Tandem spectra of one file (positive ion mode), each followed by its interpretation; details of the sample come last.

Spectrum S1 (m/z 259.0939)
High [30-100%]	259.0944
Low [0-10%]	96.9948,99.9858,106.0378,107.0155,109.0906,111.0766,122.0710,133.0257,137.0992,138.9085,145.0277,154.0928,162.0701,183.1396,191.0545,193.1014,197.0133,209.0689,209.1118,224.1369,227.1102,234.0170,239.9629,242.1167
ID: Ion formula probably C13H16NaO4+. This scan alone may not settle the call. Eluted at 4.1 min.

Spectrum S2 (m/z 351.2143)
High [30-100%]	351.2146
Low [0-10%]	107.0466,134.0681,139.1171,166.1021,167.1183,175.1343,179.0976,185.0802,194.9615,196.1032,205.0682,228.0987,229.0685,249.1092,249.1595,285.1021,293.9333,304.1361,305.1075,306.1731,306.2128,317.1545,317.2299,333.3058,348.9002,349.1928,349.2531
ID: Ion formula probably C20H31O5+. This scan alone may not settle the call. Eluted at 4.3 min.

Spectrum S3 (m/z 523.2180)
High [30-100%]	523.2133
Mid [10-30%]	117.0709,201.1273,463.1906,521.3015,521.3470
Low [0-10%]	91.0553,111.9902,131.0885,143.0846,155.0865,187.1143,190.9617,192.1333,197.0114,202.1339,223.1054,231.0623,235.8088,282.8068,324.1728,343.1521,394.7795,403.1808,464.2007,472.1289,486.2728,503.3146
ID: Ion formula probably C24H36NaO11+. This scan alone may not settle the call. Eluted at 4.3 min.

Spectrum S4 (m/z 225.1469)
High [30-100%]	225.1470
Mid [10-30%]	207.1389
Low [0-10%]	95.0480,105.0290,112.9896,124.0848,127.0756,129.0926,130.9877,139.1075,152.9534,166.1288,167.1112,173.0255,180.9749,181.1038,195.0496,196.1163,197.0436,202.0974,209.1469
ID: Ion formula probably C13H21O3+. Possibly formed in the source. Eluted at 4.2 min.

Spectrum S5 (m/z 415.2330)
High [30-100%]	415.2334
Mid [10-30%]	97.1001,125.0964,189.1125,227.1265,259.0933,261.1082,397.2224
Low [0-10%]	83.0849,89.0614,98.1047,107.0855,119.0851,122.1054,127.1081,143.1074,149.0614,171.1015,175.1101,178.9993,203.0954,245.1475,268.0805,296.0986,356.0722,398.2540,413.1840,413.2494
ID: Composition C21H35O8+; not identified further. This scan alone may not settle the call. Eluted at 4.1 min.
Peak assignments: 415.2334 precursor; 397.2224 C21H33O7+ (loss of H2O); 227.1265 C12H19O4+; 189.1125 C9H17O4+; 171.1015 C9H15O3+; 143.1074 C8H15O2+; 125.0964 C8H13O+; 119.0851 C9H11+; 107.0855 C8H11+; 83.0849 C6H11+

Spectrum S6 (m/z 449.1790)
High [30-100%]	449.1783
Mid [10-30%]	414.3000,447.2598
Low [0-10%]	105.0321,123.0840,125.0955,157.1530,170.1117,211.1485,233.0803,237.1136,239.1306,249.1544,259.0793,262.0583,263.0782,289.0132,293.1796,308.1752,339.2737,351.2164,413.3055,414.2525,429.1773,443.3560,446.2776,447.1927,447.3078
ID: Ion formula probably C21H30NaO9+. This scan alone may not settle the call. Eluted at 4.3 min.

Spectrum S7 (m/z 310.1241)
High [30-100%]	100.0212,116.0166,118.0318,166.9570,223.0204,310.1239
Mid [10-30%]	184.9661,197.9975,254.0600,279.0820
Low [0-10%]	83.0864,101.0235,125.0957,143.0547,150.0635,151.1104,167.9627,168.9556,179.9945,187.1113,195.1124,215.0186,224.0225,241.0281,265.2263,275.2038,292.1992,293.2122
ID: Likely formula C12H24NO4PS ([M+H]+, ion C12H25NO4PS+). Eluted at 4.4 min.
Peak assignments: 310.1239 precursor; 279.0820 C11H20O4PS+ (loss of CH5N); 254.0600 C8H17NO4PS+ (loss of C4H8); 197.9975 C4H9NO4PS+; 166.9570 C3H4O4PS+; 118.0318 C4H8NOS+; 116.0166 C4H6NOS+; 100.0212 C4H6NS+

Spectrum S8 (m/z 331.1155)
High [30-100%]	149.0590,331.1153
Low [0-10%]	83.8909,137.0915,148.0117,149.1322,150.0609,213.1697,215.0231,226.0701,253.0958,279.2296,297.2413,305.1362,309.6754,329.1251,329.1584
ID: Likely formula C16H20O6 ([M+Na]+, ion C16H20NaO6+). This scan alone may not settle the call. Eluted at 4.1 min.
Peak assignments: 331.1153 precursor; 149.0590 C9H9O2+

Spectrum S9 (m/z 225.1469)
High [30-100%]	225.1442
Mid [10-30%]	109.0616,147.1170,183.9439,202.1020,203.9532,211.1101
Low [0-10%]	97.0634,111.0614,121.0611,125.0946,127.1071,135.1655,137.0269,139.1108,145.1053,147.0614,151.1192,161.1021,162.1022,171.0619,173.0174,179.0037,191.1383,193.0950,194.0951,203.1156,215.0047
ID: Fragments with one fitting formula: 147.1170 C11H15+. No confident formula. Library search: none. Eluted at 4.3 min.

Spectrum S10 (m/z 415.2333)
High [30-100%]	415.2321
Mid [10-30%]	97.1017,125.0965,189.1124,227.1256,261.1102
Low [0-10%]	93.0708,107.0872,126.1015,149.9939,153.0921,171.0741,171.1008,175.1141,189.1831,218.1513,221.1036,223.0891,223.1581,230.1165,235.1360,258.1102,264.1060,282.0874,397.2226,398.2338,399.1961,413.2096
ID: Ion formula probably C22H31N4O4+. Eluted at 4.2 min.
Peak assignments: 415.2321 precursor; 397.2226 C22H29N4O3+ (loss of H2O); 261.1102 C13H15N3O3+•; 235.1360 C17H17N+•; 230.1165 C14H16NO2+; 227.1256 C10H17N3O3+•; 221.1036 C10H13N4O2+; 171.1008 C9H15O3+; 125.0965 C8H13O+; 97.1017 C7H13+

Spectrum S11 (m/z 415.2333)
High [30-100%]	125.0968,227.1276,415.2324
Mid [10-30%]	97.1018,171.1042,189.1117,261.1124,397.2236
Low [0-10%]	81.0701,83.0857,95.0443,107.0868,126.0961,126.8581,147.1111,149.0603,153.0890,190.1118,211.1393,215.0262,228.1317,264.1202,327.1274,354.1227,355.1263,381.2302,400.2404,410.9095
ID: Ion formula probably C21H35O8+. Eluted at 4.2 min.
Peak assignments: 415.2324 precursor; 397.2236 C21H33O7+ (loss of H2O); 227.1276 C12H19O4+; 189.1117 C9H17O4+; 149.0603 C9H9O2+; 125.0968 C8H13O+; 97.1018 C7H13+; 83.0857 C6H11+; 81.0701 C6H9+

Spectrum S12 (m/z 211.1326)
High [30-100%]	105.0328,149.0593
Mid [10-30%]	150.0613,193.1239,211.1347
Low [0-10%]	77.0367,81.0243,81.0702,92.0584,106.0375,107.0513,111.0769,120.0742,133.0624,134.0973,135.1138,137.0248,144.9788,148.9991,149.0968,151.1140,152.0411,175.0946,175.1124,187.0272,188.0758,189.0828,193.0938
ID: Composition C12H19O3+; not identified further. This scan alone may not settle the call. Eluted at 4.3 min.
Peak assignments: 211.1347 precursor; 175.1124 C12H15O+ (loss of 2 H2O); 149.0593 C9H9O2+ (loss of C3H10O); 105.0328 C7H5O+

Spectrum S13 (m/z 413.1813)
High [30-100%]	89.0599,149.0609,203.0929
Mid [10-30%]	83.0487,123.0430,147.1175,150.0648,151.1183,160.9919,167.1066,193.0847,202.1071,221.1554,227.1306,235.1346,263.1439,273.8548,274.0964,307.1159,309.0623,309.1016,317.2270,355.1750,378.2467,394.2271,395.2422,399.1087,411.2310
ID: Ion formula probably C21H25N4O5+. This scan alone may not settle the call. Eluted at 4.1 min.
Peak assignments: 355.1750 C19H23N4O3+ (loss of C2H2O2); 309.0623 C17H11NO5+•; 307.1159 C14H17N3O5+•; 263.1439 C19H19O+; 235.1346 C17H17N+•; 227.1306 C15H17NO+•; 203.0929 C10H11N4O+; 202.1071 C9H16NO4+; 167.1066 C10H15O2+; 151.1183 C4H15N4O2+; 147.1175 C11H15+; 83.0487 C5H7O+

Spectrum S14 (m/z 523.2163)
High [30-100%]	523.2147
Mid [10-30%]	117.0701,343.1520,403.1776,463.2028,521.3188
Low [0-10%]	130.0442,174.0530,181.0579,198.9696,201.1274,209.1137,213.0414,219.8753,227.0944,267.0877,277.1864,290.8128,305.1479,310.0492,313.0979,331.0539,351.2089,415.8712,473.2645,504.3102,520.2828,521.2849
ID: Ion formula probably C24H36NaO11+. This scan alone may not settle the call. Eluted at 4.3 min.

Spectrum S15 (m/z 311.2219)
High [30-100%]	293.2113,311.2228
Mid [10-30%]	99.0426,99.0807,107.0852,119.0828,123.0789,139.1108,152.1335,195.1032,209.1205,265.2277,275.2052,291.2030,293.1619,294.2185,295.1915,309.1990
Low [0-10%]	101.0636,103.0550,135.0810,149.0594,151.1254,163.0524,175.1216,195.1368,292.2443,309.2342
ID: Likely formula C18H30O4 ([M+H]+, ion C18H31O4+). Eluted at 4.3 min.
Peak assignments: 311.2228 precursor; 295.1915 C17H27O4+ (loss of CH4); 294.2185 C18H30O3+•; 293.2113 C18H29O3+ (loss of H2O); 195.1368 C12H19O2+; 149.0594 C9H9O2+; 139.1108 C9H15O+; 135.0810 C9H11O+; 107.0852 C8H11+; 103.0550 C8H7+; 99.0807 C6H11O+

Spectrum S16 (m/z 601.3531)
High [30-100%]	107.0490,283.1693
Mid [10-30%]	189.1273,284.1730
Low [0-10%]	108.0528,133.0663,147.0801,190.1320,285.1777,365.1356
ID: Ion formula probably C38H49O6+. Eluted at 4.2 min.
Peak assignments: 283.1693 C19H23O2+; 189.1273 C13H17O+; 107.0490 C7H7O+

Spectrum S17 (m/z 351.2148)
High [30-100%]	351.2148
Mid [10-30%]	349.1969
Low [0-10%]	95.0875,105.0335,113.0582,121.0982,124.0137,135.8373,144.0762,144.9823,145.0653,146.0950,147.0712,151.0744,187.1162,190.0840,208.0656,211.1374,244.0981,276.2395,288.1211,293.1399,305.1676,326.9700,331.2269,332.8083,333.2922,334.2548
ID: Ion formula probably C20H31O5+. This scan alone may not settle the call. Eluted at 4.3 min.

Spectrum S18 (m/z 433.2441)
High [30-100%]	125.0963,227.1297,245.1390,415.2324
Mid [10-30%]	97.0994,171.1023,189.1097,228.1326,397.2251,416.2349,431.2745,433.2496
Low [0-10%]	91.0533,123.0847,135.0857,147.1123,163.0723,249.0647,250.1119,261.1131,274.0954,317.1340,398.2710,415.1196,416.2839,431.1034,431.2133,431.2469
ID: Ion formula probably C21H37O9+. Eluted at 4.2 min.
Peak assignments: 415.2324 C21H35O8+ (loss of H2O); 245.1390 C12H21O5+; 171.1023 C9H15O3+; 125.0963 C8H13O+; 91.0533 C7H7+

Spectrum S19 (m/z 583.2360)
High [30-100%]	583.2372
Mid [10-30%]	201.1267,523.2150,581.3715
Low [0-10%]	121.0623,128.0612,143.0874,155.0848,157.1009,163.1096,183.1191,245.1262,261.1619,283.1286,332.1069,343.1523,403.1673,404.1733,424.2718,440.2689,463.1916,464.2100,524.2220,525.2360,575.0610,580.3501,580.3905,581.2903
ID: Composition C26H40NaO13+; not identified further. Eluted at 4.3 min.

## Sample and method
Species: Homo sapiens
Mass spectrometer: maXis
Preparation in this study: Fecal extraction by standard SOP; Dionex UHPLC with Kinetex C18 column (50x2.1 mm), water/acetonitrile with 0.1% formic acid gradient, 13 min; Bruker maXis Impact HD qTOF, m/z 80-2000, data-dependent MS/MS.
Material: feces
Title: Danone fermentation study
Repository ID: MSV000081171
